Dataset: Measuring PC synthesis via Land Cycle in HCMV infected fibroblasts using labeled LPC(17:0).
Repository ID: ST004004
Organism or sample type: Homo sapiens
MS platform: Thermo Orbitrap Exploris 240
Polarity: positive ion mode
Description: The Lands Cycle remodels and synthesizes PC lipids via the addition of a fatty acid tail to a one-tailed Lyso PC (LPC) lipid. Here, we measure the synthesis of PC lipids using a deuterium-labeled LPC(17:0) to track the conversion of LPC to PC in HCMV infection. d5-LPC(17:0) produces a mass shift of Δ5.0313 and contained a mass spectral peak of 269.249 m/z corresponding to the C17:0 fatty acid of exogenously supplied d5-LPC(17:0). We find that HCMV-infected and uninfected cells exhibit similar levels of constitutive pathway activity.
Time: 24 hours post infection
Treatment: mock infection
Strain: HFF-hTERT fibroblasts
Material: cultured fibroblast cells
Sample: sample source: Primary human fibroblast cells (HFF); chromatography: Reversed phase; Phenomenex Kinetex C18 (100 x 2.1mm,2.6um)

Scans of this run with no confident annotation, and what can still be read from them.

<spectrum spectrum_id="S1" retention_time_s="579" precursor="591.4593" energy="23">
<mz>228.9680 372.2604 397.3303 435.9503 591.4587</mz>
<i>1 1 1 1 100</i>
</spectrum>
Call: Best ion formula, uncertain: C34H64NaO6+.

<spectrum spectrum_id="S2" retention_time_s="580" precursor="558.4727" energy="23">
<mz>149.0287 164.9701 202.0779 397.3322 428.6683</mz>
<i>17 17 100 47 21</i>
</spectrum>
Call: Best ion formula, uncertain: C32H64NO6+.

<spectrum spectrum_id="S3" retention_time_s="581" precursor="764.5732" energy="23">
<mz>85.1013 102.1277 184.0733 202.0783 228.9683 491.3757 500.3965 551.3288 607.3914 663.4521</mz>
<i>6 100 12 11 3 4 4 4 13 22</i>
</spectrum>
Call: Not annotated.

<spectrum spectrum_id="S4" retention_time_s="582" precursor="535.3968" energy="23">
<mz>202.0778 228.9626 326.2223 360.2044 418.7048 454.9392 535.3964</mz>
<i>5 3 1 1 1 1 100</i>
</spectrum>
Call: Best ion formula, uncertain: C30H56NaO6+. A better scan would help confirm this.

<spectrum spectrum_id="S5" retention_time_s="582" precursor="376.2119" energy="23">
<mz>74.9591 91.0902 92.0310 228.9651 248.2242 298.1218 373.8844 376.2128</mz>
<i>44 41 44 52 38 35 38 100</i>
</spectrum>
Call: Best ion formula, uncertain: C21H30NO5+. A better scan would help confirm this. Much of the strong signal is not assigned to this ion.

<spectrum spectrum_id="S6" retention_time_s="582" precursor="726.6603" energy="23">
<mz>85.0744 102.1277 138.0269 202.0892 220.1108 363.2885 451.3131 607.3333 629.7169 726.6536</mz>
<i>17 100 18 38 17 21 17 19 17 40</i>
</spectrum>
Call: Best ion formula, uncertain: C44H88NO6+. A better scan would help confirm this.

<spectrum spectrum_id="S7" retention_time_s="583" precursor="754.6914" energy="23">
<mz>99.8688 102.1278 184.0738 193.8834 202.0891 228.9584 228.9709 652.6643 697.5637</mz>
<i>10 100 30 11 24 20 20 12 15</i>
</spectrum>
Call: Best ion formula, uncertain: C46H92NO6+. A better scan would help confirm this.
Peaks:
184.0738 C9H12O4+•

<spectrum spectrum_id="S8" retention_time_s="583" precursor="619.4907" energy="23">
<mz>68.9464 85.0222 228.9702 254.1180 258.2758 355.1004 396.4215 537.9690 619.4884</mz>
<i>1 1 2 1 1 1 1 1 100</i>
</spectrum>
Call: Best ion formula, uncertain: C36H68NaO6+. This ion alone may not settle the call.

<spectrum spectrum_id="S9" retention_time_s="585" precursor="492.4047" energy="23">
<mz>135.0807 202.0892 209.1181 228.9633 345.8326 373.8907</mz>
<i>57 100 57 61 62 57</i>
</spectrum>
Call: Best ion formula, uncertain: C30H54NO4+. A better scan would help confirm this. Much of the strong signal is not assigned to this ion.

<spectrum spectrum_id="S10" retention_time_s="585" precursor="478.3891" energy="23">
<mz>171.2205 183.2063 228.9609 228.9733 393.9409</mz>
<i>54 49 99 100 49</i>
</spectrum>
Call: Best ion formula, uncertain: C29H52NO4+. Much of the strong signal is not assigned to this ion. The spectrum may be mixed.

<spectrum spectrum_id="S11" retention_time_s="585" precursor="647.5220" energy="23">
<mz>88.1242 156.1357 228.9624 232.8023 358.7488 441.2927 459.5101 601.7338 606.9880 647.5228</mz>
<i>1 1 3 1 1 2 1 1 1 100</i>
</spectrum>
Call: Composition C38H72NaO6+; not identified further. This ion alone may not settle the call. The spectrum may be mixed.

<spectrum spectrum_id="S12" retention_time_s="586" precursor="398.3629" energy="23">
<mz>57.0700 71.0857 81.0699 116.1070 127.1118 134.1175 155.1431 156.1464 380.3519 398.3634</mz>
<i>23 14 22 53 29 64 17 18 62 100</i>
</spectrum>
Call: A weak lead: FA 18:1 amide of diisopropanolamine, C24H47NO3, [M+H]+. The spectrum may be mixed.
Peaks:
57.0700 C4H9+
71.0857 C5H11+
81.0699 C6H9+
116.1070 C6H14NO+
127.1118 C8H15O+
134.1175 C6H16NO2+
155.1431 C10H19O+
380.3519 C24H46NO2+
398.3634 C24H48NO3+ precursor

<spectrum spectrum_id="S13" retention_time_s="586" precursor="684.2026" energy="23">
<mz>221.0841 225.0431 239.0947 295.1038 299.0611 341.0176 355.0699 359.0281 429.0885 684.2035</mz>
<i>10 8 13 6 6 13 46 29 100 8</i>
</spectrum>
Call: Likely siloxane background ion.

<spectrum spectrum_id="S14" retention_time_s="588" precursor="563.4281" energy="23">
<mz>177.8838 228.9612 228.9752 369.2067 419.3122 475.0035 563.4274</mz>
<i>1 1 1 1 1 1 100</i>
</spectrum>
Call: Composition C32H60NaO6+; not identified further. This ion alone may not settle the call.

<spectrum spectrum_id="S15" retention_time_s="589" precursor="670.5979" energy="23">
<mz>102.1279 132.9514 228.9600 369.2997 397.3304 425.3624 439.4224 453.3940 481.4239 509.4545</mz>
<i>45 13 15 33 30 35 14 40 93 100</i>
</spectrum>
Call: Composition C40H80NO6+; not identified further. Likely class: Glycerolipids.
Peaks:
369.2997 C22H41O4+
397.3304 C24H45O4+
425.3624 C26H49O4+
453.3940 C28H53O4+
481.4239 C30H57O4+

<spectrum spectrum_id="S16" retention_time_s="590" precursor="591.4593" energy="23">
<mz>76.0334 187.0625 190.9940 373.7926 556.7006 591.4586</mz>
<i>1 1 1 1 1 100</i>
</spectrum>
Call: Best ion formula, uncertain: C34H64NaO6+. A better scan would help confirm this.

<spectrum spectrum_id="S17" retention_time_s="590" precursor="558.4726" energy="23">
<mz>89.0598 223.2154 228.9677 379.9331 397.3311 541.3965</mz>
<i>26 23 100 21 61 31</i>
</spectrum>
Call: Best ion formula, uncertain: C32H64NO6+. A better scan would help confirm this. Much of the strong signal is not assigned to this ion.

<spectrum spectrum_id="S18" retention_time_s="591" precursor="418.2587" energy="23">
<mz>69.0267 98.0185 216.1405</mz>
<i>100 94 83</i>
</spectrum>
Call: Best ion formula, uncertain: C24H36NO5+. A better scan would help confirm this.

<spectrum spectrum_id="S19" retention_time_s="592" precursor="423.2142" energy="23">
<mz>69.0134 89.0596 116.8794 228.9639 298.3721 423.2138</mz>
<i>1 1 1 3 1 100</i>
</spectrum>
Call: Best ion formula, uncertain: C24H32NaO5+. This ion alone may not settle the call.

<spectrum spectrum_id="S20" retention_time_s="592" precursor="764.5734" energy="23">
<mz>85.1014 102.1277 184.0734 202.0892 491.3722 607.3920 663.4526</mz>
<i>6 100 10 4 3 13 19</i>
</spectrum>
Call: No annotation.

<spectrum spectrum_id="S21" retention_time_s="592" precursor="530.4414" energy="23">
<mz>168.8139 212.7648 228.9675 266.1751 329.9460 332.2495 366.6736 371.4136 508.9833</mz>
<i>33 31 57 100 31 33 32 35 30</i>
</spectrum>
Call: Best ion formula, uncertain: C30H60NO6+. A better scan would help confirm this. Much of the strong signal is not assigned to this ion.

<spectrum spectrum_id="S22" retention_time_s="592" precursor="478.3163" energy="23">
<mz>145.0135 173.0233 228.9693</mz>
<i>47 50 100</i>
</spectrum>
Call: Best ion formula, uncertain: C27H44NO6+. A better scan would help confirm this.

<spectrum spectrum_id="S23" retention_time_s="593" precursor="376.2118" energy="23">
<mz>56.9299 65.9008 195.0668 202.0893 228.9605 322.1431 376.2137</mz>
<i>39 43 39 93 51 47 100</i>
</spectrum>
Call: Best ion formula, uncertain: C21H30NO5+. A better scan would help confirm this. Much of the strong signal is not assigned to this ion.

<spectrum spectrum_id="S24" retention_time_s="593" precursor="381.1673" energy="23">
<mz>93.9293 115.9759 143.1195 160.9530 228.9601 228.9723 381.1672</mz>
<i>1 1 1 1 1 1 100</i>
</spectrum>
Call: Best ion formula, uncertain: C21H26NaO5+. This ion alone may not settle the call.

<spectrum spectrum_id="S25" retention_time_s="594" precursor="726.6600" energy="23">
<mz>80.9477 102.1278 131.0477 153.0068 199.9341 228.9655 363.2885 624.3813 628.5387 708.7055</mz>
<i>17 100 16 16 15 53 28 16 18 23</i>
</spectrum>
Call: Best ion formula, uncertain: C44H88NO6+.

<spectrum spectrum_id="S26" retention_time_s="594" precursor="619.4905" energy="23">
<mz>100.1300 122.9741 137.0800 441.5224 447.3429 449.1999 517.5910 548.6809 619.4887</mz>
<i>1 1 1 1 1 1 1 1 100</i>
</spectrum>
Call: Best ion formula, uncertain: C36H68NaO6+. A better scan would help confirm this.

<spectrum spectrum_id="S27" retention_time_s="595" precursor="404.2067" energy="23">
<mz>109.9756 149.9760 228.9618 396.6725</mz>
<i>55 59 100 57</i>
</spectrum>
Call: Best ion formula, uncertain: C22H30NO6+. A better scan would help confirm this. Much of the strong signal is not assigned to this ion.

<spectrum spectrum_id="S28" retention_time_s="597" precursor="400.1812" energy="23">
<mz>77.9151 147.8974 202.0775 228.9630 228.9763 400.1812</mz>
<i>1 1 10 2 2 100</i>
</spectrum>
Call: Candidate ion formulas, none certain: C18H31N3O3PS+, score 0.24.

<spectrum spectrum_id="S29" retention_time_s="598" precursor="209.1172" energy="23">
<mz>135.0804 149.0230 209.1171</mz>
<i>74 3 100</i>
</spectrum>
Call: Likely formula C12H16O3 ([M+H]+, ion C12H17O3+).
Peaks:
135.0804 C9H11O+
209.1171 C12H17O3+ precursor

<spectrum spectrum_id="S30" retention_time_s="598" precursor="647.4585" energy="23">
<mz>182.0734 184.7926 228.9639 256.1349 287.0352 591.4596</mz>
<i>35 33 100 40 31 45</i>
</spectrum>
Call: Best ion formula, uncertain: C42H64O3P+. A better scan would help confirm this. Much of the strong signal is not assigned to this ion.

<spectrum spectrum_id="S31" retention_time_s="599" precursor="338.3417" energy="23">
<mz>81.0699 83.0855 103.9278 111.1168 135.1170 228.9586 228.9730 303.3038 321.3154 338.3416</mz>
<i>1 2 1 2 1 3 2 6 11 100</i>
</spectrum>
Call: A weak lead: FA 22:1 amide, C22H43NO, [M+H]+.
Peaks:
81.0699 C6H9+
83.0855 C6H11+
111.1168 C8H15+
135.1170 C10H15+
303.3038 C22H39+
321.3154 C22H41O+
338.3416 C22H44NO+ precursor

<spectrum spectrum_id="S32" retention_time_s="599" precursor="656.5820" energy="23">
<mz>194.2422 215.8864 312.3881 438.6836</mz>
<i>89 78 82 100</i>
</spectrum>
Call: Composition C39H78NO6+; not identified further. A better scan would help confirm this. Much of the strong signal is not assigned to this ion.

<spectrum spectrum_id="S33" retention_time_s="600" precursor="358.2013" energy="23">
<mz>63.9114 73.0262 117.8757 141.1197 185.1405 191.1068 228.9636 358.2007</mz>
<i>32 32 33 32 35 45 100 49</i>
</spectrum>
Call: Best ion formula, uncertain: C21H28NO4+.

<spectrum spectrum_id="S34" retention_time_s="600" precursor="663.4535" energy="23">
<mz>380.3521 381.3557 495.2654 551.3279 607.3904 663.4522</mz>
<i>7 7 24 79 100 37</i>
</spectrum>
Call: [M+H]+ of C42H63O4P, probably Tris(2,4-di-tert-butylphenyl)phosphate, CC(C)(C)c1ccc(OP(=O)(Oc2ccc(C(C)(C)C)cc2C(C)(C)C)Oc2ccc(C(C)(C)C)cc2C(C)(C)C)c(C(C)(C)C)c1. Likely class: Organic phosphoric acids and derivatives.
Peaks:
495.2654 C30H40O4P+
551.3279 C34H48O4P+
607.3904 C38H56O4P+
663.4522 C42H64O4P+ precursor
Structure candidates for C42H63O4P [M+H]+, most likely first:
Tris(2,4-di-tert-butylphenyl)phosphate, CC(C)(C)c1ccc(OP(=O)(Oc2ccc(C(C)(C)C)cc2C(C)(C)C)Oc2ccc(C(C)(C)C)cc2C(C)(C)C)c(C(C)(C)C)c1: 78%
none of these: 22%
